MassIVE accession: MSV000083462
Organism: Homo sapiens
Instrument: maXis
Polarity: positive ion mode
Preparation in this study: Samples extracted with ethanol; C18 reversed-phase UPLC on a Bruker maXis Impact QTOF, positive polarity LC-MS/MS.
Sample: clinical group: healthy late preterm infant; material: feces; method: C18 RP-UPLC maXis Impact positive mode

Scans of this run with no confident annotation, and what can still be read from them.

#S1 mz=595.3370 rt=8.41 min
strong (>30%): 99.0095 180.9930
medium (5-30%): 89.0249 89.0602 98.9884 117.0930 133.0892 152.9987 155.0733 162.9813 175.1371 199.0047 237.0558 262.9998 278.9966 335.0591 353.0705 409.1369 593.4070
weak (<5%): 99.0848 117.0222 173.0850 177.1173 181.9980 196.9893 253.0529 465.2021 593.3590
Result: By mass alone: 99.0095 C4H3O3+, 89.0602 C4H9O2+. No confident formula. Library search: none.

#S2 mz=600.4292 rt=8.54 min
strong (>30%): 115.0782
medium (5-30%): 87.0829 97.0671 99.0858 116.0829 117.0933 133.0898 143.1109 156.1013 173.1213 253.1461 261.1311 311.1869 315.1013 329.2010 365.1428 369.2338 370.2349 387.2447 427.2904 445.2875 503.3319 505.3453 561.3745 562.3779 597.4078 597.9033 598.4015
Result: By mass alone: 97.0671 C6H9O+, 87.0829 C5H11O+. No confident formula. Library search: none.

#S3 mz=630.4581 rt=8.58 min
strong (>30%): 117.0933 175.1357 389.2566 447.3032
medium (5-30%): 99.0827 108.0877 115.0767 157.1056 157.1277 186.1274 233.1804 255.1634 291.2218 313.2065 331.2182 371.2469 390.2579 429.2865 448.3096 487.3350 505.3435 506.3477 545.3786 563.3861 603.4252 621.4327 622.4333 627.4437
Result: Tentative composition C32H65NNaO9+. This ion alone may not settle the call. (p = 0.84).
Peak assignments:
- 447.3032: C23H43O8+
- 429.2865: C21H42NaO7+
- 371.2469: C18H36NaO6+
- 175.1357: C9H19O3+
- 117.0933: C6H13O2+
- 115.0767: C6H11O2+
- 99.0827: C6H11O+

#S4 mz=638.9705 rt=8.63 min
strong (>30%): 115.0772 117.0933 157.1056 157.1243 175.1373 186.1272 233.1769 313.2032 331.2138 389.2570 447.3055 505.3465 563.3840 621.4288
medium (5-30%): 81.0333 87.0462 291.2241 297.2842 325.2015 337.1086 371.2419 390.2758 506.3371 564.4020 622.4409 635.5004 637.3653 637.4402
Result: By mass alone: 117.0933 C6H13O2+, 87.0462 C4H7O2+. No confident formula. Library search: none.

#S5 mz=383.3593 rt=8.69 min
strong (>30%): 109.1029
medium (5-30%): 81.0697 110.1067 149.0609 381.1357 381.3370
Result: By mass alone: 109.1029 C8H13+. Tentative formulas, best first: C23H47N2O2+ (score 0.20, explains 67%). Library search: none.

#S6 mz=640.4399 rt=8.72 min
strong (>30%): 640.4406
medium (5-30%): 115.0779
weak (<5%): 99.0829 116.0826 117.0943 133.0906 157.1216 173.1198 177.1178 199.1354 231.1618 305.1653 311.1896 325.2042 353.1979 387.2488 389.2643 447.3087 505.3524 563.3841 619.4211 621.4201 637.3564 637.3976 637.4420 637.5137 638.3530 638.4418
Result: By mass alone: 115.0779 C6H11O2+, 99.0829 C6H11O+. No confident formula. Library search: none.

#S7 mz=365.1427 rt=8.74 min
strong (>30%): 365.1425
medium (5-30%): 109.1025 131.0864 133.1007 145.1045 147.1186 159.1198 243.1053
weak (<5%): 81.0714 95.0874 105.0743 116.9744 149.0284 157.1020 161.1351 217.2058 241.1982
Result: Tentative composition C22H21O5+. (p = 0.68).
Peak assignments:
- 365.1425: C22H21O5+ precursor
- 243.1053: C15H15O3+
- 157.1020: C12H13+
- 147.1186: C11H15+
- 133.1007: C10H13+
- 131.0864: C10H11+
- 109.1025: C8H13+
- 95.0874: C7H11+
- 81.0714: C6H9+

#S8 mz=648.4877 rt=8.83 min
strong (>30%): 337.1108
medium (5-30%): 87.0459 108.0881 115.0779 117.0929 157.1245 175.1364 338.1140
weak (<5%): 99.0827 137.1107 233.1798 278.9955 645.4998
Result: By mass alone: 115.0779 C6H11O2+, 87.0459 C4H7O2+. No confident formula. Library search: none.

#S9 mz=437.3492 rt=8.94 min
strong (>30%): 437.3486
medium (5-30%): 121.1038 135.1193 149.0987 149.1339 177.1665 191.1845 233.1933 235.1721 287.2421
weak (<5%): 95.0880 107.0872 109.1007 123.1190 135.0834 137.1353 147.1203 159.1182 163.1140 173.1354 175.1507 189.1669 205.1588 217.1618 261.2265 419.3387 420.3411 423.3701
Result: Neutral losses: H2O to 419.3387. By mass alone: 137.1353 C10H17+, 135.1193 C10H15+, 123.1190 C9H15+, 121.1038 C9H13+, 107.0872 C8H11+, 95.0880 C7H11+. No confident formula. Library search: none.

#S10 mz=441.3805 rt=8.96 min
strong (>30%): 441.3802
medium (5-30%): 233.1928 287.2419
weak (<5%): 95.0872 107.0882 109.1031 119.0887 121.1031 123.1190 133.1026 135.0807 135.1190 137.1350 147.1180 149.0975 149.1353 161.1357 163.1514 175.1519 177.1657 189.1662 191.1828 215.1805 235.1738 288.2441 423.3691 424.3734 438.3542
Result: Neutral losses: H2O to 423.3691. By mass alone: 149.1353 C11H17+, 137.1350 C10H17+, 135.1190 C10H15+, 123.1190 C9H15+, 121.1031 C9H13+, 109.1031 C8H13+, 107.0882 C8H11+, 95.0872 C7H11+. Tentative formulas, best first: C24H49N4O3+ (score 0.19, explains 78%). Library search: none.

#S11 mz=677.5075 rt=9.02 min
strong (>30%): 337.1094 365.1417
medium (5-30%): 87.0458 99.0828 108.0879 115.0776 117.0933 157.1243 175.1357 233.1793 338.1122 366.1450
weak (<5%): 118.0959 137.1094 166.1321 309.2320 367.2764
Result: Tentative composition C37H70N2NaO7+. A better scan would help confirm this.

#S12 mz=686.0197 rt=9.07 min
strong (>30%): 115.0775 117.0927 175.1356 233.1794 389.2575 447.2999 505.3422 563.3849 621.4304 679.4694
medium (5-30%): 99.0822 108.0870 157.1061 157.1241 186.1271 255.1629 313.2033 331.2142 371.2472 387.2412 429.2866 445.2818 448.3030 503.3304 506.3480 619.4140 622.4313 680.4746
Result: No confident formula. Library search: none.

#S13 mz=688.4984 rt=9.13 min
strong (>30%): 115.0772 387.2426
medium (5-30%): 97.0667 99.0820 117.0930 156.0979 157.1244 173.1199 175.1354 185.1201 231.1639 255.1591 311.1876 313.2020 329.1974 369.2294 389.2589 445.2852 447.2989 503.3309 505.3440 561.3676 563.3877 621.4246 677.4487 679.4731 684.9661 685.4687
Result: Tentative composition C37H70NO10+. This ion alone may not settle the call. (p = 0.50).
Peak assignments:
- 563.3877: C29H55O10+
- 561.3676: C29H53O10+
- 505.3440: C26H49O9+
- 447.2989: C23H43O8+
- 445.2852: C23H41O8+
- 389.2589: C20H37O7+
- 387.2426: C20H35O7+
- 369.2294: C20H33O6+
- 329.1974: C17H29O6+
- 313.2020: C17H29O5+
- 311.1876: C17H27O5+
- 255.1591: C14H23O4+
- 185.1201: C10H17O3+
- 175.1354: C9H19O3+
- 173.1199: C9H17O3+
- 157.1244: C9H17O2+
- 117.0930: C6H13O2+
- 115.0772: C6H11O2+
- 99.0820: C6H11O+
- 97.0667: C6H9O+

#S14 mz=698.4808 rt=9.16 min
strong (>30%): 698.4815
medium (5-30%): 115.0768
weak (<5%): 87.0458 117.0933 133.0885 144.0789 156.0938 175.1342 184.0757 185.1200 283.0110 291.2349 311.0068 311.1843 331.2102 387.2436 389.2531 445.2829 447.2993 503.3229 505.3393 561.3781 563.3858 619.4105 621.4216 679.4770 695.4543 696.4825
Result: Tentatively the lipid PC 30:4 (C38H68NO8P, [M+H]+). A better scan would help confirm this. (p = 0.65).
Peak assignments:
- 698.4815: C38H69NO8P+ precursor
- 291.2349: C19H31O2+
- 185.1200: C10H17O3+
- 175.1342: C9H19O3+
- 117.0933: C6H13O2+
- 115.0768: C6H11O2+
- 87.0458: C4H7O2+

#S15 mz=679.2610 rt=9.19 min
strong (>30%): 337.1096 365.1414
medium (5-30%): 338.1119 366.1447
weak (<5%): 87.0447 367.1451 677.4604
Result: Tentative formulas, best first: C33H43O15+ (score 0.45, explains 80%). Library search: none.

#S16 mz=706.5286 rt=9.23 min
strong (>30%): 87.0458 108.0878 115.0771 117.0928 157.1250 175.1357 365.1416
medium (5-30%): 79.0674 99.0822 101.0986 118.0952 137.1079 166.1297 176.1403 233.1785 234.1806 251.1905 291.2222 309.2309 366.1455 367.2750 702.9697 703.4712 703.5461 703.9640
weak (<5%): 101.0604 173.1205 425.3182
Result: By mass alone: 157.1250 C9H17O2+, 101.0986 C6H13O+, 87.0458 C4H7O2+. No confident formula. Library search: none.

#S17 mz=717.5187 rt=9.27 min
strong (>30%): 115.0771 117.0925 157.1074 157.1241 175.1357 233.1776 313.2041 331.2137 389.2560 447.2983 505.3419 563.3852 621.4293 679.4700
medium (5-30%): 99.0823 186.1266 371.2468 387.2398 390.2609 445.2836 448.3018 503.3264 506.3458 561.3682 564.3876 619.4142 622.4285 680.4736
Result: Tentative formulas, best first: C39H73O11+ (score 0.13, explains 91%). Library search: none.

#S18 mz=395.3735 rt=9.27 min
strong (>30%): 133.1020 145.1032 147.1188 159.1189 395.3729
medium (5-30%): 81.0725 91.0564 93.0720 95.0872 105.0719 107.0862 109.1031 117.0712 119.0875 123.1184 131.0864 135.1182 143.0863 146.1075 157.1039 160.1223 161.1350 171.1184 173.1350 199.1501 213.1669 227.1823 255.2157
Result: By mass alone: 135.1182 C10H15+, 123.1184 C9H15+, 109.1031 C8H13+, 95.0872 C7H11+, 93.0720 C7H9+. No confident formula. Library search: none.

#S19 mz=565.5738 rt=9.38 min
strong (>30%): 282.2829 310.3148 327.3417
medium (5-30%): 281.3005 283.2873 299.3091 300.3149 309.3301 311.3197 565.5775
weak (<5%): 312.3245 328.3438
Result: Tentatively N-[2-(hexadecanoylamino)ethyl]octadecanamide, CCCCCCCCCCCCCCCCCC(=O)NCCNC(=O)CCCCCCCCCCCCCCC or a related isomer (C36H72N2O2, [M+H]+). A better scan would help confirm this. (p = 0.64).
Peak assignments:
- 327.3417: C20H43N2O+
- 310.3148: C20H40NO+
- 309.3301: C20H41N2+
- 299.3091: C18H39N2O+
- 282.2829: C18H36NO+
Chance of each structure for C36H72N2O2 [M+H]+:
- N-[2-(hexadecanoylamino)ethyl]octadecanamide, CCCCCCCCCCCCCCCCCC(=O)NCCNC(=O)CCCCCCCCCCCCCCC 64%
- other 36%
